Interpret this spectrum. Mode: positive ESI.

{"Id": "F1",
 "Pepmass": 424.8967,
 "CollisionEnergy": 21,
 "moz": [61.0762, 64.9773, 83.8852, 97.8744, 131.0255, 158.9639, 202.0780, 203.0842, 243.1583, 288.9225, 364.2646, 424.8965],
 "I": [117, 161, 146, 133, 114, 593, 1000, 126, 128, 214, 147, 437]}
Reads as inorganic or metal-containing ion. Retention 32 s.

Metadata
Species: Homo sapiens; human cytomegalovirus
MS platform: Thermo Orbitrap Exploris 240
Study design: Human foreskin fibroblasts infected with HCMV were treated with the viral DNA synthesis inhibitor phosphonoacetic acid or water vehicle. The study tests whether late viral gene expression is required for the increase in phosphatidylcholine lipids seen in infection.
Time: 72 hours post infection
Treatment: HCMV infection with vehicle (water)
Method: positive mode, reversed phase C18
Strain: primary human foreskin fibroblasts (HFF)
Material: cultured primary fibroblast cells
Project: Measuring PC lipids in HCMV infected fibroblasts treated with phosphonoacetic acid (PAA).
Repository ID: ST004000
